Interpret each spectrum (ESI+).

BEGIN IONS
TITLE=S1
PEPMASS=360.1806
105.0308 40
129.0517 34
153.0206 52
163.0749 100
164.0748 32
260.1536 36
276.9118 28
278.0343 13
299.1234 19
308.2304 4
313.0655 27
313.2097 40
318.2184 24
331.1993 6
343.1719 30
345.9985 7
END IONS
Tentative composition C20H26NO5+. Much of the strong signal is not assigned to this ion. RT = 1.0 min

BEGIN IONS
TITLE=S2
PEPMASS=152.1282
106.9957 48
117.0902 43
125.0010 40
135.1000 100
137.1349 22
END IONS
Losses from the precursor: H2O + NH3 to 117.0902. Low-mass fragments fit 135.1000 C6H15O3+. RT = 1.1 min

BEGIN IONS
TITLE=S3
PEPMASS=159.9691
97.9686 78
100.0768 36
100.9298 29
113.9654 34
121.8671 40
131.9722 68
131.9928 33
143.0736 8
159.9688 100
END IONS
Tentative composition C4H2NO4S+. A better scan would help confirm this. RT = 0.8 min

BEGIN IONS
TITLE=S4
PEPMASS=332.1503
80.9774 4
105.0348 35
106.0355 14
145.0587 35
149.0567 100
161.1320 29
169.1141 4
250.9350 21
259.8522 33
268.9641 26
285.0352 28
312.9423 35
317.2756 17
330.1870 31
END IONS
Tentative composition C18H22NO5+. A better scan would help confirm this. Much of the strong signal is not assigned to this ion. RT = 1.1 min

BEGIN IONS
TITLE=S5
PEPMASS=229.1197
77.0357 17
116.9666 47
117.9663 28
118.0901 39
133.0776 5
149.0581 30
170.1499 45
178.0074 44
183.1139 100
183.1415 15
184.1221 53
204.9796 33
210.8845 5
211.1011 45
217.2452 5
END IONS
Composition C10H17N2O4+; not identified further. A better scan would help confirm this. RT = 1.5 min

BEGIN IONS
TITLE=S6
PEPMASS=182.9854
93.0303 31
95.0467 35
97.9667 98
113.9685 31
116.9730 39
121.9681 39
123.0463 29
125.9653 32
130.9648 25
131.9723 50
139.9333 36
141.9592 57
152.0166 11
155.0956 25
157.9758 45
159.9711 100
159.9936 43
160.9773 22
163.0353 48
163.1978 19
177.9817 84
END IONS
Reads as inorganic or metal-containing ion. A better scan would help confirm this. RT = 1.4 min

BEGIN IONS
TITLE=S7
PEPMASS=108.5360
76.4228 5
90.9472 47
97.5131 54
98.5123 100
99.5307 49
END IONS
Reads as inorganic or metal-containing ion. A better scan would help confirm this. RT = 1.6 min

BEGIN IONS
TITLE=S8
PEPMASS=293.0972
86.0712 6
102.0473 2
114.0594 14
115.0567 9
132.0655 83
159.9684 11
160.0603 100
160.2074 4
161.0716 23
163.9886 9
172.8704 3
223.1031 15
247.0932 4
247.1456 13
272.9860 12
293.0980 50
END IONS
[M+H]+ of C10H16N2O8, probably EDTA, O=C(O)CN(CCN(CC(=O)O)CC(=O)O)CC(=O)O. Likely class: Carboxylic acids and derivatives. RT = 0.8 min.
Structure candidates for C10H16N2O8 [M+H]+, most likely first: EDTA, O=C(O)CN(CCN(CC(=O)O)CC(=O)O)CC(=O)O (0.78) | other (0.22)

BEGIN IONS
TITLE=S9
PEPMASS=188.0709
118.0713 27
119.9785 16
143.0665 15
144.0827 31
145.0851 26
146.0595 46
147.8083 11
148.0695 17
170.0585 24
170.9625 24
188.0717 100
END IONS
Composition C11H10NO2+; not identified further. RT = 1.4 min

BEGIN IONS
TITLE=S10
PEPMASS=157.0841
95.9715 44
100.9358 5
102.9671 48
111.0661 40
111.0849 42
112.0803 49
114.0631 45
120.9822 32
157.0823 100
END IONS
Tentative composition C6H14NaO3+. This ion alone may not settle the call. Much of the strong signal is not assigned to this ion. RT = 1.0 min

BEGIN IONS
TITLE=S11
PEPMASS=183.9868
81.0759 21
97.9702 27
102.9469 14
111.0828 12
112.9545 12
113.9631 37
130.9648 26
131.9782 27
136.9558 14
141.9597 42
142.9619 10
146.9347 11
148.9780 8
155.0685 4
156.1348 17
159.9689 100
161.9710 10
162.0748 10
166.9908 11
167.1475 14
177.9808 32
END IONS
Reads as inorganic or metal-containing ion. RT = 1.5 min

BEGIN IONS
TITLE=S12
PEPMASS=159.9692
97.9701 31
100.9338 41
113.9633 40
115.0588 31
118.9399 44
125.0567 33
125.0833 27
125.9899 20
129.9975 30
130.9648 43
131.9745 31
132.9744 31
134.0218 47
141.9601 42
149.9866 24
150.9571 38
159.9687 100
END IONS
Tentative composition C4H2NO4S+. A better scan would help confirm this. Much of the strong signal is not assigned to this ion. RT = 1.5 min

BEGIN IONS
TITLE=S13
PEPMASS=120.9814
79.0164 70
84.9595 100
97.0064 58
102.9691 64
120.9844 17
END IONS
Likely calcium adduct ion: CaC2H4NONa+. RT = 1.6 min

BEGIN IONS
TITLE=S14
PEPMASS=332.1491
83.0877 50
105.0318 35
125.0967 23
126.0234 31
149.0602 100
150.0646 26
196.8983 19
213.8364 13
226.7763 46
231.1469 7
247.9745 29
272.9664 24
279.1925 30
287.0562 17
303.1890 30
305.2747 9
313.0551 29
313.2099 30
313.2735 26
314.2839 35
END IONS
Tentative composition C18H22NO5+. Much of the strong signal is not assigned to this ion. RT = 1.5 min

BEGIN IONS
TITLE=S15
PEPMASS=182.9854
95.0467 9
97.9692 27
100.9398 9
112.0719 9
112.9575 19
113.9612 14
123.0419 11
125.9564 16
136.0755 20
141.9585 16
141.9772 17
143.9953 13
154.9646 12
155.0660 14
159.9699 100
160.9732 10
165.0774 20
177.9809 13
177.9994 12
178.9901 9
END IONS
Reads as inorganic or metal-containing ion. A better scan would help confirm this. RT = 0.8 min

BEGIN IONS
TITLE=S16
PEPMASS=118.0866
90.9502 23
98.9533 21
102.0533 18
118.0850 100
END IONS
Tentative composition C5H12NO2+. A better scan would help confirm this. RT = 0.9 min

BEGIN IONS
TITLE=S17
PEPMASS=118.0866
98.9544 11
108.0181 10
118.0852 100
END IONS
Tentative composition C5H12NO2+. RT = 1.5 min

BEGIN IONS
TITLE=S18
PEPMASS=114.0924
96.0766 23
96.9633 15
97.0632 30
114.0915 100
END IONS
Composition C6H12NO+; not identified further. A better scan would help confirm this. RT = 1.3 min

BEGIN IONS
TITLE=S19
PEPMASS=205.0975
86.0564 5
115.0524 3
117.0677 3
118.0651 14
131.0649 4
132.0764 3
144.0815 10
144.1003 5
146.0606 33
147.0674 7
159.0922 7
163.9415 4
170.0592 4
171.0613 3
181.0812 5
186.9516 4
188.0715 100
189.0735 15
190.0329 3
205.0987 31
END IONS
[M+H]+ of C11H12N2O2, probably Tryptophan, NC(Cc1c[nH]c2ccccc12)C(=O)O. Likely class: Indoles and derivatives. RT = 1.4 min.
Structure candidates for C11H12N2O2 [M+H]+, most likely first: Tryptophan, NC(Cc1c[nH]c2ccccc12)C(=O)O (0.83) | other (0.17)

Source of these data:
Organism: Homo sapiens
Acquired on: maXis
Method: C18 positive ESI, maXis Q-TOF
Material: skin swab, Armpit
Clinical group: healthy
Treatment: personal products resumed
Time: week 9
Data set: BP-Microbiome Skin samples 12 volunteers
